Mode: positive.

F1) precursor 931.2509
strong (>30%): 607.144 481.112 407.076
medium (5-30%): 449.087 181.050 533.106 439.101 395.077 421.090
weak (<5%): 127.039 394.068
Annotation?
Best ion formula, uncertain: C43H47O23+. Estimated probability 0.54. Elutes at 255 s.
Peak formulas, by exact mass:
  127.039 C6H7O3+
  181.050 C9H9O4+
  395.077 C21H15O8+
  407.076 C22H15O8+
  439.101 C23H19O9+
  449.087 C24H17O9+
  481.112 C25H21O10+
  533.106 C28H21O11+
  607.144 C31H27O13+

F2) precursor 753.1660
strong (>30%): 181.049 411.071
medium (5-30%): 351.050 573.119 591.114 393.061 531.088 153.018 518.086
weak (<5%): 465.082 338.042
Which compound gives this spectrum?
Best ion formula, uncertain: C36H33O18+. Estimated probability 0.68. Elutes at 255 s.
Peak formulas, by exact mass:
  153.018 C7H5O4+
  181.049 C9H9O4+
  351.050 C19H11O7+
  393.061 C21H13O8+
  411.071 C21H15O9+
  465.082 C24H17O10+
  573.119 C34H21O9+ (C2H12O9 lost)
  591.114 C30H23O13+ (C6H10O5 lost)

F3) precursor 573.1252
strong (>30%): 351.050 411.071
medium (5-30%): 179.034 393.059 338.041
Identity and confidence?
Precursor loses C6H10O5 to 411.071. Formula candidates: C27H25O14+ 0.72. If right, neutral C27H24O14, [M+H]+. If C27H25O14+: fragments: 411.071 C21H15O9+, 393.059 C21H13O8+, 351.050 C19H11O7+, 179.034 C9H7O4+. Elutes at 256 s.

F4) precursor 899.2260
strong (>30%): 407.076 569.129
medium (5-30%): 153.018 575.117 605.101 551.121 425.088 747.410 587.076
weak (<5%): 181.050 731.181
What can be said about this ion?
Ion C42H43O22+, likely [M+H]+ of C42H42O22; structure open. Estimated probability 0.73. Elutes at 257 s.
Peak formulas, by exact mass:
  153.018 C7H5O4+
  181.050 C9H9O4+
  407.076 C22H15O8+
  425.088 C22H17O9+
  551.121 C28H23O12+
  569.129 C28H25O13+
  575.117 C30H23O12+
  587.076 C19H23O21+
  605.101 C23H25O19+
  731.181 C34H35O18+ (C8H8O4 lost)

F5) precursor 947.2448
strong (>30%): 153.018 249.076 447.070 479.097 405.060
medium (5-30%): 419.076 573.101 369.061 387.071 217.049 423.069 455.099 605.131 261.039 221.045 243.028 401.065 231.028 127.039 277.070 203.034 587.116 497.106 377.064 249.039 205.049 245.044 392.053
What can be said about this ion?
Best ion formula, uncertain: C43H47O24+. Estimated probability 0.77. Elutes at 260 s.
Peak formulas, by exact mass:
  127.039 C6H7O3+
  153.018 C7H5O4+
  203.034 C11H7O4+
  205.049 C11H9O4+
  217.049 C12H9O4+
  221.045 C11H9O5+
  231.028 C12H7O5+
  243.028 C13H7O5+
  245.044 C13H9O5+
  249.039 C12H9O6+
  249.076 C13H13O5+
  261.039 C13H9O6+
  277.070 C14H13O6+
  369.061 C19H13O8+
  387.071 C19H15O9+
  401.065 C23H13O7+
  405.060 C22H13O8+
  419.076 C23H15O8+
  423.069 C22H15O9+
  447.070 C24H15O9+
  455.099 C23H19O10+
  479.097 C25H19O10+
  497.106 C25H21O11+
  573.101 C30H21O12+
  605.131 C31H25O13+

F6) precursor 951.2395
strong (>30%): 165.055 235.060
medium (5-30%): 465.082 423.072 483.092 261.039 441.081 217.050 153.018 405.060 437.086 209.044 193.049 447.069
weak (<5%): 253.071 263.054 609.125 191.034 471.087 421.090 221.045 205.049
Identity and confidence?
Best ion formula, uncertain: C42H47O25+. Estimated probability 0.78. Elutes at 262 s.
Peak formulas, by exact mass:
  153.018 C7H5O4+
  165.055 C9H9O3+
  191.034 C10H7O4+
  193.049 C10H9O4+
  205.049 C11H9O4+
  209.044 C10H9O5+
  217.050 C12H9O4+
  221.045 C11H9O5+
  235.060 C12H11O5+
  253.071 C12H13O6+
  261.039 C13H9O6+
  263.054 C13H11O6+
  405.060 C22H13O8+
  421.090 C23H17O8+
  423.072 C22H15O9+
  437.086 C23H17O9+
  441.081 C22H17O10+
  447.069 C24H15O9+
  465.082 C24H17O10+
  483.092 C24H19O11+
  609.125 C30H25O14+

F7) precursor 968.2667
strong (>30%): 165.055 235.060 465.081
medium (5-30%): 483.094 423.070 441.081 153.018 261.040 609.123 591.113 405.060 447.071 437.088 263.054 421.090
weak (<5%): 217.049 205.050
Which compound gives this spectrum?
Ion C42H50NO25+, likely [M+NH4]+ of C42H46O25; structure open. Estimated probability 0.85. Elutes at 263 s.
Peak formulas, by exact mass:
  153.018 C7H5O4+
  165.055 C9H9O3+
  205.050 C11H9O4+
  217.049 C12H9O4+
  235.060 C12H11O5+
  261.040 C13H9O6+
  263.054 C13H11O6+
  405.060 C22H13O8+
  421.090 C23H17O8+
  423.070 C22H15O9+
  437.088 C23H17O9+
  441.081 C22H17O10+
  447.071 C24H15O9+
  465.081 C24H17O10+
  483.094 C24H19O11+
  591.113 C30H23O13+
  609.123 C30H25O14+

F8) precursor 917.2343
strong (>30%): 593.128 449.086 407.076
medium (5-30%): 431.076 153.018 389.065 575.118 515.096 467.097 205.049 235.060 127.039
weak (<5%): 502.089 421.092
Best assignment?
Ion C42H45O23+, likely [M+H]+ of C42H44O23; structure open. Estimated probability 0.73. Elutes at 266 s.
Peak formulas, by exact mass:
  127.039 C6H7O3+
  153.018 C7H5O4+
  205.049 C11H9O4+
  235.060 C12H11O5+
  389.065 C22H13O7+
  407.076 C22H15O8+
  421.092 C23H17O8+
  431.076 C24H15O8+
  449.086 C24H17O9+
  467.097 C24H19O10+
  515.096 C28H19O10+
  575.118 C30H23O12+
  593.128 C30H25O13+

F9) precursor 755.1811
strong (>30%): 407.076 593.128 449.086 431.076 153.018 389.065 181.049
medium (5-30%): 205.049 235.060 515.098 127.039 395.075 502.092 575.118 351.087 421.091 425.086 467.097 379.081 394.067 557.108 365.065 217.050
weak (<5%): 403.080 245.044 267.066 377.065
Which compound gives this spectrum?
Ion C36H35O18+, likely [M+H]+ of C36H34O18; structure open. Estimated probability 0.77. Elutes at 267 s.
Peak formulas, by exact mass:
  127.039 C6H7O3+
  153.018 C7H5O4+
  181.049 C9H9O4+
  205.049 C11H9O4+
  217.050 C12H9O4+
  235.060 C12H11O5+
  245.044 C13H9O5+
  267.066 C16H11O4+
  351.087 C20H15O6+
  365.065 C20H13O7+
  377.065 C21H13O7+
  379.081 C21H15O7+
  389.065 C22H13O7+
  395.075 C21H15O8+
  403.080 C23H15O7+
  407.076 C22H15O8+
  421.091 C23H17O8+
  425.086 C22H17O9+
  431.076 C24H15O8+
  449.086 C24H17O9+
  467.097 C24H19O10+
  502.092 C27H18O10+•
  515.098 C28H19O10+
  557.108 C30H21O11+ (C6H14O7 lost)
  575.118 C30H23O12+ (C6H12O6 lost)
  593.128 C30H25O13+ (C6H10O5 lost)

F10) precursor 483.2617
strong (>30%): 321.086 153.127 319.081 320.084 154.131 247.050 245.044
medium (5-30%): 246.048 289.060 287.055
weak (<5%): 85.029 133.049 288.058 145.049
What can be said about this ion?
Composition C21H40NO11+; not identified further. The selected precursor is its M+1 isotope peak. Elutes at 269 s.

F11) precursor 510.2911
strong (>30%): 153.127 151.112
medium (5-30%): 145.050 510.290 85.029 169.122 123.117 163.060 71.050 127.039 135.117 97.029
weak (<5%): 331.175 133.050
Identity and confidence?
Best ion formula, uncertain: C23H44NO11+. Estimated probability 0.62. Elutes at 270 s.
Peak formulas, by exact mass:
  71.050 C4H7O+
  85.029 C4H5O2+
  97.029 C5H5O2+
  123.117 C9H15+
  127.039 C6H7O3+
  133.050 C5H9O4+
  135.117 C10H15+
  145.050 C6H9O4+
  151.112 C10H15O+
  153.127 C10H17O+
  163.060 C6H11O5+
  169.122 C10H17O2+
  331.175 C16H27O7+ (C7H17NO4 lost)
  510.290 C23H44NO11+ precursor

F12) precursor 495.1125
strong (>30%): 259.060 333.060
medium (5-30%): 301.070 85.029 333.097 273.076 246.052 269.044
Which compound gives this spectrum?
[M+H]+ of C22H22O13; probably methoxy-myricetin-3-O-hexoside, COc1c(O)cc(-c2oc3cc(O)cc(O)c3c(=O)c2OC2OC(CO)C(O)C(O)C2O)cc1O or a near isomer. Class: Flavonoids. Estimated probability 0.79. Elutes at 271 s.
Structure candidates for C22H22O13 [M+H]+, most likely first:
  Laricitrin 3-O-glucoside, COc1cc(-c2oc3cc(O)cc(O)c3c(=O)c2OC2OC(CO)C(O)C(O)C2O)cc(O)c1O, p=17%
  methoxy-myricetin-3-O-hexoside, COc1c(O)cc(-c2oc3cc(O)cc(O)c3c(=O)c2OC2OC(CO)C(O)C(O)C2O)cc1O, p=8%
  something else, p=75%
Peak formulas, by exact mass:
  85.029 C4H5O2+
  259.060 C14H11O5+
  269.044 C15H9O5+
  273.076 C15H13O5+
  301.070 C16H13O6+ (C6H10O7 lost)
  333.060 C16H13O8+ (C6H10O5 lost)
  333.097 C17H17O7+ (C5H6O6 lost)

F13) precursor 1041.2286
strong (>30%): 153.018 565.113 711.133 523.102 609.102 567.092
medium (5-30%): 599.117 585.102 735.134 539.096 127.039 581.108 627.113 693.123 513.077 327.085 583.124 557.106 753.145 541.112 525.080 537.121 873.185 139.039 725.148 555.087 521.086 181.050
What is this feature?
Ion C51H45O24+, likely [M+H]+ of C51H44O24; structure open. Estimated probability 0.82. Elutes at 271 s.
Peak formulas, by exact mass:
  127.039 C6H7O3+
  139.039 C7H7O3+
  153.018 C7H5O4+
  181.050 C9H9O4+
  327.085 C18H15O6+
  581.108 C32H21O11+
  583.124 C32H23O11+
  585.102 C31H21O12+
  599.117 C32H23O12+
  609.102 C33H21O12+
  627.113 C33H23O13+
  693.123 C37H25O14+
  711.133 C37H27O15+
  725.148 C38H29O15+
  735.134 C39H27O15+
  753.145 C39H29O16+

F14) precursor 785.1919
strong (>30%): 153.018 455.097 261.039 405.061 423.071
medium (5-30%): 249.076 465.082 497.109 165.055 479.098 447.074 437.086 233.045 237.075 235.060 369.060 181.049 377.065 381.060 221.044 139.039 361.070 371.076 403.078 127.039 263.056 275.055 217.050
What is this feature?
Ion C37H37O19+, likely [M+H]+ of C37H36O19; structure open. Estimated probability 0.85. Elutes at 272 s.
Peak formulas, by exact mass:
  127.039 C6H7O3+
  139.039 C7H7O3+
  153.018 C7H5O4+
  165.055 C9H9O3+
  181.049 C9H9O4+
  217.050 C12H9O4+
  221.044 C11H9O5+
  233.045 C12H9O5+
  235.060 C12H11O5+
  237.075 C12H13O5+
  249.076 C13H13O5+
  261.039 C13H9O6+
  263.056 C13H11O6+
  275.055 C14H11O6+
  361.070 C21H13O6+
  369.060 C19H13O8+
  371.076 C19H15O8+
  377.065 C21H13O7+
  381.060 C20H13O8+
  405.061 C22H13O8+
  423.071 C22H15O9+
  437.086 C23H17O9+
  455.097 C23H19O10+
  465.082 C24H17O10+
  479.098 C25H19O10+
  497.109 C25H21O11+

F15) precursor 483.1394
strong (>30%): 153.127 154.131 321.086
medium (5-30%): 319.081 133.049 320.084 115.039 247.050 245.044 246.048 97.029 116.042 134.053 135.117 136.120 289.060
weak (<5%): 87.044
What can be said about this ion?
Best ion formula, uncertain: C22H25O12+. The selected precursor is its M+2 isotope peak. Estimated probability 0.68. Elutes at 273 s.

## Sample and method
Species: Malus domestica
Mass spectrometer: Orbitrap Fusion
Study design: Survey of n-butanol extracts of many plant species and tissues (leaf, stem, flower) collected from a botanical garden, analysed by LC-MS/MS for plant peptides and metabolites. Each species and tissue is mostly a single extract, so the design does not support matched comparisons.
Material: stem
Setting: botanical garden, adult live plants
Title: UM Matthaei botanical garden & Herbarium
Keywords: Plant peptides
